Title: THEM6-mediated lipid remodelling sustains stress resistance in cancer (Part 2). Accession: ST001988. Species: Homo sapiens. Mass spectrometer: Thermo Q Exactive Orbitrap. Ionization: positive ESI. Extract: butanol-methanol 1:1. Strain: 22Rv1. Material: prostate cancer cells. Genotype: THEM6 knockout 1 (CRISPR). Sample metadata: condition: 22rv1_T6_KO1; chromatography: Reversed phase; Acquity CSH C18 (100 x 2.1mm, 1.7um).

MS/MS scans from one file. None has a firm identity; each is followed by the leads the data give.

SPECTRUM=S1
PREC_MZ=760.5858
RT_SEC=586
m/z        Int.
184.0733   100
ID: Ion C42H83NO8P+, likely [M+H]+ of C42H82NO8P; structure open. Likely class: Glycerophospholipids. A better scan would help confirm this. Confidence 0.88.

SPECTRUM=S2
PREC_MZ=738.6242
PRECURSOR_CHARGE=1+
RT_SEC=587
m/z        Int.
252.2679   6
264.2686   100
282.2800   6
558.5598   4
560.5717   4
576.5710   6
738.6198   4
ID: Likely the lipid HexCer 38:1;O2 (C44H85NO8, [M+H-H2O]+). Confidence 0.82.

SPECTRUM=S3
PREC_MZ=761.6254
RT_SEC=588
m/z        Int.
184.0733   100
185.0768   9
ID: Likely the lipid PC O-35:1 (C43H86NO7P, [M+H]+). The selected precursor is its M+1 isotope peak. Confidence 0.86.

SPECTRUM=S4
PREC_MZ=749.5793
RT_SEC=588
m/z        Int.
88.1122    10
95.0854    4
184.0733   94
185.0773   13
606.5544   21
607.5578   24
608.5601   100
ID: Precursor loses C2H8NO4P to 608.5601. Small ions: 88.1122 C5H14N+.

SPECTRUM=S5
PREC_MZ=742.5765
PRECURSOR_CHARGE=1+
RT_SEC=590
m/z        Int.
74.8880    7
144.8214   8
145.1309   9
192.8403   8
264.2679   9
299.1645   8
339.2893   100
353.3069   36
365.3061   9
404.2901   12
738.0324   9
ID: Ion C42H81NO7P+, likely [M+H]+ of C42H80NO7P; structure open. Likely class: Glycerophospholipids. Confidence 0.81.

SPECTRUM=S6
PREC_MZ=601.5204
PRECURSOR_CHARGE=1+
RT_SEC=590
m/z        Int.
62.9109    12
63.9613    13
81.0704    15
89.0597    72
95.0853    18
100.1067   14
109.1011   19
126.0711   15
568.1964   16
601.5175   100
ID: Ranked ion formulas (unconfirmed): C39H69O4+, score 0.53. The first would be C39H68O4 as [M+H]+. Small ions: 109.1011 C8H13+, 95.0853 C7H11+, 89.0597 C4H9O2+, 81.0704 C6H9+. Commonly read as 89.0597 (polyethylene glycol unit), though other structures fit.

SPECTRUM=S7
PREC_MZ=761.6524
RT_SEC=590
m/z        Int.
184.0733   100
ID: Ion C43H90N2O6P+, likely [M+H]+ of C43H89N2O6P; structure open. Confidence 0.88.

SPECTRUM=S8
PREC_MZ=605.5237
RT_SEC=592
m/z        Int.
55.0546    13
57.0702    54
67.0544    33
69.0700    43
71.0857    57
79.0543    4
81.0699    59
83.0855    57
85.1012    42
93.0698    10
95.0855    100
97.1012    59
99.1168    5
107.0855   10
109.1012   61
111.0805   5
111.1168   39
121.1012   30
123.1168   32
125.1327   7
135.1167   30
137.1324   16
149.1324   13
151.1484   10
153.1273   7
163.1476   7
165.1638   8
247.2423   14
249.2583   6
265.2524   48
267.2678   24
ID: Ranked ion formulas (unconfirmed): C37H69N2O4+, score 0.36. Small ions: 109.1012 C8H13+, 97.1012 C7H13+, 95.0855 C7H11+, 83.0855 C6H11+, 81.0699 C6H9+, 71.0857 C5H11+, 69.0700 C5H9+, 57.0702 C4H9+.

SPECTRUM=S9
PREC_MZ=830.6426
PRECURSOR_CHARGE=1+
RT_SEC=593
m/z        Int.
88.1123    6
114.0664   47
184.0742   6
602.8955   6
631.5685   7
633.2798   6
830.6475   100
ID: Small ions: 114.0664 C4H8N3O+, 88.1123 C5H14N+.

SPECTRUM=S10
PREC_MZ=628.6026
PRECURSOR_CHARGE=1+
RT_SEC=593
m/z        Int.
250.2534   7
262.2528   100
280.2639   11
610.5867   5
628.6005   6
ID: Tentatively the lipid Cer 42:3;O2 (C42H79NO3, [M+H-H2O]+). Confidence 0.57.

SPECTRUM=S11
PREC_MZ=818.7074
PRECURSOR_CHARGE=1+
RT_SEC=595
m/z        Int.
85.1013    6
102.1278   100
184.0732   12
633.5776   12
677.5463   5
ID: Small ions: 102.1278 C6H16N+, 85.1013 C6H13+.

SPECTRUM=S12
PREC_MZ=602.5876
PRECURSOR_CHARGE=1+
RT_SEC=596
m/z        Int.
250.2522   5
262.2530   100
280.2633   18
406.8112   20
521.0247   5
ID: Tentatively the lipid Cer 40:2;O2 (C40H77NO3, [M+H-H2O]+). Confidence 0.65.

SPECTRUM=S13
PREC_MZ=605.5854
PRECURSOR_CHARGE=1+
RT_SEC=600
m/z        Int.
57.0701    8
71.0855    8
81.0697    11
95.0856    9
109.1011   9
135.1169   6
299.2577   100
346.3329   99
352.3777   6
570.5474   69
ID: Precursor loses H2O + NH3 to 570.5474. Small ions: 135.1169 C10H15+, 109.1011 C8H13+, 95.0856 C7H11+, 81.0697 C6H9+, 71.0855 C5H11+, 57.0701 C4H9+.

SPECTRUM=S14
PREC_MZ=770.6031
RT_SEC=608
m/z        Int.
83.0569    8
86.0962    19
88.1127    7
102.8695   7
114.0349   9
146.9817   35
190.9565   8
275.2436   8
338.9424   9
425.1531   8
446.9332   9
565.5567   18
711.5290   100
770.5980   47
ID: Ion C42H86NNaO7P+, likely [M+Na]+ of C42H86NO7P; structure open. Confidence 0.81.

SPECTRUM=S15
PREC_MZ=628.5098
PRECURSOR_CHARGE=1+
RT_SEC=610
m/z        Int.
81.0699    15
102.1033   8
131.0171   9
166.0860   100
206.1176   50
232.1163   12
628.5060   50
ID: Small ions: 102.1033 C4H12N3+, 81.0699 C6H9+.

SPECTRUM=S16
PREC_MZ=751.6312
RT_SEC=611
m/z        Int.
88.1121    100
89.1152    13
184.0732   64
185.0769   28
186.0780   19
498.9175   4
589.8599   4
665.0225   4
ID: Ranked ion formulas (unconfirmed): C41H88N2O7P+, score 0.16. Small ions: 88.1121 C5H14N+.
